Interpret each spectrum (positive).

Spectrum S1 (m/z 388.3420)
(57.071 : 10) C4H9+,(60.045 : 4) C2H6NO+,(74.097 : 100) C4H12N+,(75.100 : 6),(81.070 : 3),(89.060 : 3),(149.024 : 4),(179.062 : 4),(218.264 : 8),(331.151 : 3),(331.224 : 26),(332.227 : 5),(371.220 : 19),(372.223 : 5)
Best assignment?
Ion formula probably C22H46NO4+. A better scan would help confirm this. Confidence 0.80. It comes off at 7.5 min.

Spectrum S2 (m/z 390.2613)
(57.070 : 7) C4H9+,(74.097 : 53) C4H12N+,(75.100 : 4),(107.085 : 2),(149.023 : 3),(179.061 : 2),(331.224 : 100) C19H32NaO3+,(332.228 : 26),(345.286 : 2),(372.220 : 17)
What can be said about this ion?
Ion formula probably C21H37NNaO4+. This ion alone may not settle the call. Confidence 0.86. It comes off at 7.5 min.

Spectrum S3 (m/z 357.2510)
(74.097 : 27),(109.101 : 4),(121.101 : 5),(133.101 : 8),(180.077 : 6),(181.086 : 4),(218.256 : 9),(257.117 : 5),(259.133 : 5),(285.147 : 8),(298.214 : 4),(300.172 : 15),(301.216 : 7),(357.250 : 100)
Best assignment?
Low-mass fragments fit 109.101 C8H13+. It comes off at 7.6 min.

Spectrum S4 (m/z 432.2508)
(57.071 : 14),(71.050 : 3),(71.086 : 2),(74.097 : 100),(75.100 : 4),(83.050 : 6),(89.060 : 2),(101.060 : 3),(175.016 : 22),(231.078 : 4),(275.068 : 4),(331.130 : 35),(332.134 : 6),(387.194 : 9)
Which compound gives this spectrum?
Candidate ion formulas, none certain: C21H39NO6P+ (score 0.31, explains 75%). Low-mass fragments fit 83.050 C5H7O+, 74.097 C4H12N+. It comes off at 7.6 min.

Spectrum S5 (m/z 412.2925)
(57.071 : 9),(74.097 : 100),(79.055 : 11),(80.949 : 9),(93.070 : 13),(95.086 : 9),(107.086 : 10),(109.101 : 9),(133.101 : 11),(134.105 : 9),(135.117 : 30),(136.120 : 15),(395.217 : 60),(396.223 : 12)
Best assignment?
The ion is C27H39O3+. What was isolated is the M+1 isotope of that ion. It comes off at 7.6 min.

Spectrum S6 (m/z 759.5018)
(73.047 : 11),(74.097 : 8),(91.058 : 12),(114.073 : 5),(124.048 : 5),(167.056 : 6) C5H11O6+,(194.080 : 5),(299.061 : 5),(300.063 : 8),(303.331 : 12),(373.235 : 100) C21H34NaO4+,(374.238 : 29),(391.245 : 53),(392.247 : 18)
Best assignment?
[2M+Na]+ of C21H36O5; best candidate, uncertain: Carboprost, CCCCCC(C)(O)C=CC1C(O)CC(O)C1CC=CCCCC(=O)O. This ion alone may not settle the call. Confidence 0.60. It comes off at 7.7 min.

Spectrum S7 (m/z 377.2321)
(74.097 : 100),(81.070 : 17) C6H9+,(93.070 : 18) C7H9+,(95.086 : 26) C7H11+,(105.070 : 24) C8H9+,(119.085 : 26) C9H11+,(121.101 : 17),(133.101 : 17),(135.117 : 17) C10H15+,(145.101 : 34) C11H13+,(159.116 : 26) C12H15+,(161.132 : 45) C12H17+,(175.148 : 25) C13H19+,(203.142 : 49) C14H19O+
Which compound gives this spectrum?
The ion is C22H33O5+. Confidence 1.00. It comes off at 7.8 min.

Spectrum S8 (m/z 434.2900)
(57.071 : 10) C4H9+,(74.097 : 100) C4H12N+,(75.100 : 7),(81.070 : 3),(109.101 : 2),(121.102 : 3),(217.963 : 10)
Which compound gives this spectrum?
Ion formula probably C25H40NO5+. This ion alone may not settle the call. Confidence 0.75. It comes off at 7.9 min.

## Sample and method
Source given for the study: environmental samples
Acquired on: Q Exactive HF
Preparation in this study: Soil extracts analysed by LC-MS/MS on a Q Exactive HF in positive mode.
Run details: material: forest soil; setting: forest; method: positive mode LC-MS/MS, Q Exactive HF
Dataset: Tuebingen Forest Soil Meta-Metabolome
